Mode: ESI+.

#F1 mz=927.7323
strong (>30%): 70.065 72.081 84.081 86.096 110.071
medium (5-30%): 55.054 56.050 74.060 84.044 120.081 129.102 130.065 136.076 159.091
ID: Low-mass fragments fit 159.091 C10H11N2+, 130.065 C9H8N+, 110.071 C5H8N3+, 86.096 C5H12N+, 84.081 C5H10N+, 84.044 C4H6NO+, 74.060 C3H8NO+, 72.081 C4H10N+, 70.065 C4H8N+, 56.050 C3H6N+, 55.054 C4H7+. Often a marker: 110.071 (histidine immonium), 86.096 (leucine or isoleucine immonium), 84.081 (lysine or pipecolate immonium); isomers are possible. No formula scored well. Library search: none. Retention time: 5.0 min.

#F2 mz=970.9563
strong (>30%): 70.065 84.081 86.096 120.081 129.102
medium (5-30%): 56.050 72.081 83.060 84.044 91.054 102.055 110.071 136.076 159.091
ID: Low-mass fragments fit 159.091 C10H11N2+, 110.071 C5H8N3+, 102.055 C4H8NO2+, 91.054 C7H7+, 86.096 C5H12N+, 84.081 C5H10N+, 84.044 C4H6NO+, 83.060 C4H7N2+, 72.081 C4H10N+, 70.065 C4H8N+, 56.050 C3H6N+. Often a marker: 110.071 (histidine immonium), 86.096 (leucine or isoleucine immonium), 84.081 (lysine or pipecolate immonium); isomers are possible. No formula scored well. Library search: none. Retention time: 5.0 min.

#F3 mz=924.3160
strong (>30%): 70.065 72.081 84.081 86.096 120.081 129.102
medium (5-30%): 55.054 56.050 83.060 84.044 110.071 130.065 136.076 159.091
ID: Low-mass fragments fit 159.091 C10H11N2+, 130.065 C9H8N+, 110.071 C5H8N3+, 86.096 C5H12N+, 84.081 C5H10N+, 84.044 C4H6NO+, 83.060 C4H7N2+, 72.081 C4H10N+, 70.065 C4H8N+, 56.050 C3H6N+, 55.054 C4H7+. Often a marker: 110.071 (histidine immonium), 86.096 (leucine or isoleucine immonium), 84.081 (lysine or pipecolate immonium); isomers are possible. No formula scored well. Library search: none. Retention time: 5.0 min.

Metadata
Species: Mus musculus
MS platform: Q Exactive
Study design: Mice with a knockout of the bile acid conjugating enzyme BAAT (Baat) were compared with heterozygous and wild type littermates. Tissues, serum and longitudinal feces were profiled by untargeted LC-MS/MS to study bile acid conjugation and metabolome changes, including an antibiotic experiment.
Material: liver
Extract: 70% methanol
Project: BAAT knockout mouse metabolome
